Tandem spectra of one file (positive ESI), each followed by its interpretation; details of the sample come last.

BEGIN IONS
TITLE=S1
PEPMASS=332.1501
105.0332 11 C7H5O+
149.0593 100 C9H9O2+
150.0635 15
215.0220 5
END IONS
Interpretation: Tentative composition C18H22NO5+. Another ion of the same compound would help confirm this. Eluted at 1.9 min.

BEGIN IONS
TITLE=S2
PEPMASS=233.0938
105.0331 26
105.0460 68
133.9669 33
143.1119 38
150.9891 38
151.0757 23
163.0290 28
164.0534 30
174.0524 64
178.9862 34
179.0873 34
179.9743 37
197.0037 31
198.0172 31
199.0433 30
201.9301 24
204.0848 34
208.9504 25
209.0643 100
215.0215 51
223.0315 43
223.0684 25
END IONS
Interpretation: Tentative composition C12H18KO2+. Another ion of the same compound would help confirm this. Eluted at 2.5 min.

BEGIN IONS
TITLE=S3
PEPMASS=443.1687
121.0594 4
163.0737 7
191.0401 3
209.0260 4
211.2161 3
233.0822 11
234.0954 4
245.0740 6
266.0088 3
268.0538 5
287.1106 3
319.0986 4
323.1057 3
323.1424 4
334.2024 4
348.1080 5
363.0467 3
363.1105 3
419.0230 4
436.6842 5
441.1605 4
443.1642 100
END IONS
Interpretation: Tentative composition C22H28NaO8+. A better scan would help confirm this. Eluted at 2.7 min.

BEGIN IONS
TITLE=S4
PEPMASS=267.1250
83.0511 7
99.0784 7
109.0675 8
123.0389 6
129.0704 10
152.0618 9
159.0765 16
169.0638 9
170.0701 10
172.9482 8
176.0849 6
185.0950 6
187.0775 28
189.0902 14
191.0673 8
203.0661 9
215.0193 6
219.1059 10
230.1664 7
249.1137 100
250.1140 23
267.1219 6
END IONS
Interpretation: Precursor loses H2O to 249.1137. Low-mass fragments fit 129.0704 C10H9+. Candidate ion formulas, none certain: C15H15N4O+ (44% of fragment height). Eluted at 2.7 min.

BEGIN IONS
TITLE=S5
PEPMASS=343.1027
105.0326 18 C7H5O+
105.0608 3
106.0383 7
107.0511 4
139.0746 5 C8H11O2+
140.0461 5
141.0919 5
149.0579 4
163.0747 100 C10H11O2+
164.0777 18
171.0716 4
181.0183 3
181.0488 9 C9H9O4+
247.1057 3
303.0422 6
341.1812 3
343.1010 5 C15H19O9+ precursor
END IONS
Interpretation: [M+H-H2O]+ of C15H20O10; a weak lead is COc1cc(C(=O)OCC2OC(O)C(O)C(O)C2O)cc(OC)c1O or something close to it. A better scan would help confirm this. Eluted at 3.1 min.
Ranked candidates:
- 50% COc1cc(C(=O)OCC2OC(O)C(O)C(O)C2O)cc(OC)c1O as [M+H-H2O]+
- 8% Benzoic acid + 1O, 2MeO, O-Hex, COc1cc(C(=O)OC2OC(CO)C(O)C(O)C2O)cc(OC)c1O as [M+H-H2O]+
- 3% COc1cc2cc(OC)c1OC1OC(COC2=O)C(O)C(O)C1O as [M+H]+
- 39% none of these

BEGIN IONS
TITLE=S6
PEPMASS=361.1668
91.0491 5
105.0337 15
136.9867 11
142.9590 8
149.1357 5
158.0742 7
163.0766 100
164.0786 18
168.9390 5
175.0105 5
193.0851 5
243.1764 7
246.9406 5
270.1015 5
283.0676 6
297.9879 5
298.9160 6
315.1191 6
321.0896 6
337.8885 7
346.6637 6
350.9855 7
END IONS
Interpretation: Ion formula C20H25O6+; adduct and structure open. A better scan would help confirm this. Eluted at 3.2 min.

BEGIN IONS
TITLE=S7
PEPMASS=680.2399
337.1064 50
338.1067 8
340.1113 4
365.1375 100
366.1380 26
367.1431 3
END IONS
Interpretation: Candidate ion formulas, none certain: C28H42NO18+ (70% of fragment height). Top candidate: [M+NH4]+ of C28H38O18. Assuming C28H42NO18+: fragments: 365.1375 C22H21O5+, 338.1067 C12H20NO10+, 337.1064 C20H17O5+. Eluted at 3.4 min.

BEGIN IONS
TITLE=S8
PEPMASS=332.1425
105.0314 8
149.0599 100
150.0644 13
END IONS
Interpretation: Candidate ion formulas, none certain: C11H23N3NaO7+ (65% of fragment height). Eluted at 3.4 min.

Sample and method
Species: Homo sapiens
Instrument: maXis
Study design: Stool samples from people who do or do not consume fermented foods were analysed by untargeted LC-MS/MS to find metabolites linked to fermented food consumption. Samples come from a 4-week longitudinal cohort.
Sample metadata: material: feces
Title: Danone fermentation study
MassIVE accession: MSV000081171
